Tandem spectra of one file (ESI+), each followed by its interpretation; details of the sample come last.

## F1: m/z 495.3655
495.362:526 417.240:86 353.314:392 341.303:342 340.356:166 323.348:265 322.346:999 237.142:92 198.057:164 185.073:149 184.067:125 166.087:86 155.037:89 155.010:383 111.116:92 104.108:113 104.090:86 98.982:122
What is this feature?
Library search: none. No confident formula. Low-mass fragments fit 111.116 C8H15+. Observed at 6.5 min.

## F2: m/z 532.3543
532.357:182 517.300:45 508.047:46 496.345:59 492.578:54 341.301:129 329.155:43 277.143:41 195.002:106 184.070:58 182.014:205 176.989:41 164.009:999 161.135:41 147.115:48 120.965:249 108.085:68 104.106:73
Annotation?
Best ion formula, uncertain: C29H52NNaO4P+. Another ion of the same compound would help confirm this. Observed at 6.8 min.
Assigned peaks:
- m/z 532.357 C29H52NNaO4P+ precursor
- m/z 164.009 C2H8NNaO4P+
- m/z 104.106 C5H14NO+

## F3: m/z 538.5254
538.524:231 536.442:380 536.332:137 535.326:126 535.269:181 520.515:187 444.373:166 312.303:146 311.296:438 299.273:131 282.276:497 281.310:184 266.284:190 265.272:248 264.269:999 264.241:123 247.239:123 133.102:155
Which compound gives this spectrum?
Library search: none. No confident formula. Precursor loses H2O to 520.515. Low-mass fragments fit 133.102 C10H13+. Observed at 9.1 min.

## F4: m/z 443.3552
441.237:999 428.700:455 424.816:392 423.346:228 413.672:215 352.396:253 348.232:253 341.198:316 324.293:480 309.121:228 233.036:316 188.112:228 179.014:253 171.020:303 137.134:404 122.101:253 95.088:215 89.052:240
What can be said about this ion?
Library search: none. No confident formula. Precursor loses HF to 423.346. Low-mass fragments fit 137.134 C10H17+. Observed at 6.7 min.

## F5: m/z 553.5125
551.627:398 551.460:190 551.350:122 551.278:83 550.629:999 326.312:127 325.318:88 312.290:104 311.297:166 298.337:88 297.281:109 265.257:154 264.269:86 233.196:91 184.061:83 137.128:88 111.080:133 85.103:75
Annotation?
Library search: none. No confident formula. Low-mass fragments fit 85.103 C6H13+. Observed at 10.1 min.

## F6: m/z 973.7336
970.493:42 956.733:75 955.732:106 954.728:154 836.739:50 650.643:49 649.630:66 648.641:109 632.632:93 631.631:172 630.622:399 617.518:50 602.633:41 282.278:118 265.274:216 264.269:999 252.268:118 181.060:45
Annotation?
Tentatively the lipid Hex2Cer 42:2;O2 (C54H101NO13, [M+H]+). What was isolated is the M+1 isotope of that ion. Observed at 6.3 min.

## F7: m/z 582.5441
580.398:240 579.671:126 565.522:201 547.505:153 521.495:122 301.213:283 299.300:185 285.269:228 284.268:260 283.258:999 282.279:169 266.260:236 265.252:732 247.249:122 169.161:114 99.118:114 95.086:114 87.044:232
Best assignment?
Best ion formula, uncertain: C36H72NO4+. Observed at 10.5 min.

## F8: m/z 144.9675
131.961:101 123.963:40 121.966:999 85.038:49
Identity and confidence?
Likely inorganic or metal-containing ion. Observed at 9.7 min.

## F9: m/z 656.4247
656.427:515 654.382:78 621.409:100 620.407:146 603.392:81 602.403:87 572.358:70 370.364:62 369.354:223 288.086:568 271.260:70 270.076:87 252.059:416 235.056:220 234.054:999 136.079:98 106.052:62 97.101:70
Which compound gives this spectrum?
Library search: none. No confident formula. Precursor loses 2 H2O to 620.407. Low-mass fragments fit 97.101 C7H13+. Observed at 6.3 min.

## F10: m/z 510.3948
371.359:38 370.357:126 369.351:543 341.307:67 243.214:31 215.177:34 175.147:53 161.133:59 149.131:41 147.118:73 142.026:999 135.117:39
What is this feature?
Best ion formula, uncertain: C26H57NO6P+. A better scan would help confirm this. Observed at 6.7 min.
Assigned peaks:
- m/z 341.307 C21H41O3+
- m/z 161.133 C12H17+
- m/z 147.118 C11H15+
- m/z 142.026 C2H9NO4P+

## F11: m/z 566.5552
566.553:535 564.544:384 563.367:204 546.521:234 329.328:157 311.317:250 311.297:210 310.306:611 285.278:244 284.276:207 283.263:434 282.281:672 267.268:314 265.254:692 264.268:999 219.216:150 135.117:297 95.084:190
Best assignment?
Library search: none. Tentative formulas, best first: C36H72NO3+ 0.72. The first would be C36H71NO3 as [M+H]+. Assuming C36H72NO3+: main product ions: 311.297 C20H39O2+, 285.278 C18H37O2+, 283.263 C18H35O2+, 282.281 C18H36NO+, 267.268 C18H35O+, 265.254 C18H33O+, 264.268 C18H34N+, 135.117 C10H15+. Observed at 9.6 min.

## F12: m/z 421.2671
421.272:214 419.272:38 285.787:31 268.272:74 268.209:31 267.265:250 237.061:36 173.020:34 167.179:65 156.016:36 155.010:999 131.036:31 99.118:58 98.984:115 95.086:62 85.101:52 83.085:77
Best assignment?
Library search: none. No confident formula. Low-mass fragments fit 167.179 C12H23+, 99.118 C7H15+, 95.086 C7H11+, 85.101 C6H13+, 83.085 C6H11+. Observed at 7.9 min.

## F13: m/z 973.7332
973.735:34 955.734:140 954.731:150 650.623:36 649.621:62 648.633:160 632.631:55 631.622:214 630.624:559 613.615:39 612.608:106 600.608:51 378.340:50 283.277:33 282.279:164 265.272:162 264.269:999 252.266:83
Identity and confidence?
Probably Hex2Cer 42:2;O2, C54H101NO13, as [M+H]+. What was isolated is the M+1 isotope of that ion. Observed at 7.0 min.

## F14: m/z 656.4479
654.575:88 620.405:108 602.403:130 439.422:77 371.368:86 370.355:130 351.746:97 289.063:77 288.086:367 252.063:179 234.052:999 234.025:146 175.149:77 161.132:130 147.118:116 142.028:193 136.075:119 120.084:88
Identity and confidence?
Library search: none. No confident formula. Low-mass fragments fit 147.118 C11H15+. Observed at 6.8 min.

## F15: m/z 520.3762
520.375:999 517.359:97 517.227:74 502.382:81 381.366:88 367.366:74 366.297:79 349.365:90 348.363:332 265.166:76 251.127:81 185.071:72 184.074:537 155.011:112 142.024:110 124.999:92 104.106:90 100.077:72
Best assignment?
Best ion formula, uncertain: C27H55NO6P+. Observed at 6.9 min.
Assigned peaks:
- m/z 520.375 C27H55NO6P+ precursor
- m/z 348.363 C24H46N+
- m/z 184.074 C5H15NO4P+
- m/z 155.011 C3H8O5P+
- m/z 124.999 C2H6O4P+
- m/z 104.106 C5H14NO+
- m/z 100.077 C5H10NO+

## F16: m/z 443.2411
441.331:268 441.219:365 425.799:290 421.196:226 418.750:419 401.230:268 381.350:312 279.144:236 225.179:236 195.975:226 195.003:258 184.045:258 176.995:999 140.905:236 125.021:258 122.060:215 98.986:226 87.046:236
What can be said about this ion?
Best ion formula, uncertain: C24H36NaO6+. Observed at 7.9 min.

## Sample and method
Acquired on: impact
Study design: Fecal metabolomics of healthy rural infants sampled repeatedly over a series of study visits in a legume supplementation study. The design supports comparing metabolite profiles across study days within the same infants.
Run type: blank
Method: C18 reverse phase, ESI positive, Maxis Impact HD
Data set: Malawi Legume Study
Keywords: Stool, metabolomics
